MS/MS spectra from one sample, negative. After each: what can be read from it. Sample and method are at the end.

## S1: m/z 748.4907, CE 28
78.9586 504 O3P-
168.0432 291 C4H11NO4P-
225.1862 299 C14H25O2-
241.2161 183
253.2177 221 C16H29O2-
255.2323 199
267.2321 348
279.2329 217 C18H31O2-
300.9734 122
301.2170 589 C20H29O2-
303.2330 235 C20H31O2-
304.2343 198
327.2323 151
687.5341 144
688.5289 239
689.5270 209
748.4970 999 C42H71NO8P- (precursor)
-> C42H71NO8P-; most likely C42H72NO8P as [M-H]-. No structure assigned. Likely class: Glycerophospholipids. A better scan would help confirm this. Observed at 8.2 min.

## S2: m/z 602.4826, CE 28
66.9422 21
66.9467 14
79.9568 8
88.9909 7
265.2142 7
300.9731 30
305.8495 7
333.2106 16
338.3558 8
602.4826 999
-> Ion formula probably C34H68NO5S-. A better scan would help confirm this. Observed at 8.2 min.

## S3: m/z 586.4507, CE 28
79.9570 21
80.9649 15 HO3S-
300.9455 8
300.9851 7
333.2121 27 C17H33O4S-
350.2365 11 C17H36NO4S-
586.4517 999 C33H64NO5S- (precursor)
-> [M-H]- of C33H65NO5S; probably CCCCCCC=CCCCCCCCC(=O)NC(CS(=O)(=O)O)C(O)CCCCCCCCCCCCCC or a near isomer. Likely class: Fatty Acyls. Observed at 7.9 min.
Structure candidates for C33H65NO5S [M-H]-, most likely first: CCCCCCC=CCCCCCCCC(=O)NC(CS(=O)(=O)O)C(O)CCCCCCCCCCCCCC: 73%; none of these: 27%

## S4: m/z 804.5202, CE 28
59.0140 50 C2H3O2-
71.0495 84 C4H7O-
78.9587 152 O3P-
83.0501 192 C5H7O-
121.1027 40 C9H13-
127.0400 44 C6H7O3-
133.1023 34 C10H13-
140.0125 117 C2H7NO4P-
152.9962 89 C3H6O5P-
153.0923 90 C9H13O2-
196.0380 96 C5H11NO5P-
212.8600 52
253.2173 170 C16H29O2-
255.2333 86 C16H31O2-
279.2328 33 C18H31O2-
281.2499 822 C18H33O2-
282.2520 47
283.2650 237 C18H35O2-
297.2227 52 C21H29O-
300.9666 47
341.2127 75 C22H29O3-
343.2287 205 C22H31O3-
478.2939 55 C23H45NO7P-
804.5193 999 C45H75NO9P- (precursor)
-> Likely the lipid PE 40:7;O (C45H76NO9P, [M-H]-). Observed at 7.8 min.

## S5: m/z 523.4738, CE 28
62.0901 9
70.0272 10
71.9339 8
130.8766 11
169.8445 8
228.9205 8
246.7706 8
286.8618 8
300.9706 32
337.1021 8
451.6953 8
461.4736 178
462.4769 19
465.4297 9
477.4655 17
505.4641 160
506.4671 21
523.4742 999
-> Precursor loses H2O to 505.4641. Candidate ion formulas, none certain: C33H63O4- (score 0.99, explains 34%). If C33H63O4-: fragment formulas: 505.4641 C33H61O3-, 461.4736 C32H61O-. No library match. Observed at 7.8 min.

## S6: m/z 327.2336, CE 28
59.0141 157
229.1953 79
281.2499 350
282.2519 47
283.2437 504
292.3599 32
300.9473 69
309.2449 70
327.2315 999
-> Precursor loses CO2 to 283.2437. Small ions: 59.0141 C2H3O2-. No confident formula. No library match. Observed at 8.0 min.

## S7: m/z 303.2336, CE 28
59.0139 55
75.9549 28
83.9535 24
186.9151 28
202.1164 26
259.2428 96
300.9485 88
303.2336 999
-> Ion formula probably C20H31O2-. Possibly formed in the source. Observed at 8.2 min.

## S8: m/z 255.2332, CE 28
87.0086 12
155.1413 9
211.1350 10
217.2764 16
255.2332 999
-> Ion formula probably C16H31O2-. Observed at 7.9 min.

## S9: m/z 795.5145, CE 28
59.0143 33 C2H3O2-
78.9587 125 O3P-
152.9964 283
171.0066 61
217.2670 42
255.2336 429 C16H31O2-
259.2430 73 C19H31-
279.2334 274 C18H31O2-
280.2372 167
281.2492 786 C18H33O2-
282.2519 233
303.2338 749 C20H31O2-
304.2371 68
329.2486 222 C22H33O2-
417.2396 43 C19H39NaO6P-
418.2449 33
795.5248 999 C42H77NaO10P- (precursor)
-> Ion formula probably C42H77NaO10P-. Observed at 8.2 min.

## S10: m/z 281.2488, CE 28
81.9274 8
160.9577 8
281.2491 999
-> Ion formula probably C18H33O2-. A better scan would help confirm this. Observed at 8.2 min.

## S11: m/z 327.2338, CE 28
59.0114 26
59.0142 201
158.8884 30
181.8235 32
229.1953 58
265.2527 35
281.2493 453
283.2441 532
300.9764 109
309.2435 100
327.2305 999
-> Precursor loses CO2 to 283.2441. Small ions: 59.0142 C2H3O2-. No confident formula. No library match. Observed at 7.8 min.

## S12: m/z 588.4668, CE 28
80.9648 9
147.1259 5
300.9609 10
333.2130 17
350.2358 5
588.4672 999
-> The ion is C33H66NO5S-. A better scan would help confirm this. Observed at 8.0 min.

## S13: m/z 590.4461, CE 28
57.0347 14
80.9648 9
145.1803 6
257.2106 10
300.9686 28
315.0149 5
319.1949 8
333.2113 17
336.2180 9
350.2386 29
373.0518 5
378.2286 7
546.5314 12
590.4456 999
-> Ion formula probably C32H64NO6S-. A better scan would help confirm this. Observed at 7.9 min.

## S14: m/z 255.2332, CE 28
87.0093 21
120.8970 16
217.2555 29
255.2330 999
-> Ion formula probably C16H31O2-. Possibly formed in the source. Observed at 8.3 min.

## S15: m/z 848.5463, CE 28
78.9587 53 O3P-
168.0434 57 C4H11NO4P-
224.0697 55 C7H15NO5P-
253.2178 154 C16H29O2-
255.2333 509 C16H31O2-
281.2277 152 C21H29-
283.2437 43 C21H31-
325.2182 100 C22H29O2-
327.2344 83 C22H31O2-
480.3100 41 C23H47NO7P-
788.5253 999 C45H75NO8P-
789.5289 165
848.5421 111 C47H79NO10P- (precursor)
-> A weak lead: PC 38:7, C46H78NO8P, [M+HCOO]-. Observed at 8.1 min.

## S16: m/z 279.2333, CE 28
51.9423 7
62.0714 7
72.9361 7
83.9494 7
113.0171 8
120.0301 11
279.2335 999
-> Ion formula probably C18H31O2-. Possibly formed in the source. Observed at 8.2 min.

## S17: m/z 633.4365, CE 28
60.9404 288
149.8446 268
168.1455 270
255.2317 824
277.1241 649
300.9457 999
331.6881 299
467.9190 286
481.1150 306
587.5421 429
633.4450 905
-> Ion formula probably C37H61O8-. A better scan would help confirm this. Observed at 7.9 min.

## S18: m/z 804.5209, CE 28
59.0140 125 C2H3O2-
69.0336 45
71.0493 118
78.9585 139 O3P-
85.0295 42 C4H5O2-
101.0246 112 C4H5O3-
113.0249 91 C5H5O3-
121.8970 45
140.0121 139 C2H7NO4P-
152.9960 128 C3H6O5P-
196.0385 124 C5H11NO5P-
229.1956 147 C17H25-
251.2377 86 C17H31O-
255.2334 192 C16H31O2-
277.2175 88 C18H29O2-
279.2335 193 C18H31O2-
280.2365 50
281.2498 827 C18H33O2-
282.2519 57
283.2671 55
297.2449 397 C18H33O3-
300.9552 112
327.2330 112 C22H31O2-
343.2282 185 C22H31O3-
478.2926 136
736.4916 65 C41H71NO8P-
761.9415 42
804.5206 999 C45H75NO9P- (precursor)
-> A weak lead: PE 40:7;O, C45H76NO9P, [M-H]-. Observed at 8.1 min.

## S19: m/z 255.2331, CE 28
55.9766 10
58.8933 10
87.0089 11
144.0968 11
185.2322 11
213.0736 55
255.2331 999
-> Ion formula probably C16H31O2-. Possibly formed in the source. Observed at 8.1 min.

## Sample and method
Sample origin: Mus musculus
MS platform: Thermo Q Exactive HF hybrid Orbitrap
Medium: standard chow diet
Material: liver
Data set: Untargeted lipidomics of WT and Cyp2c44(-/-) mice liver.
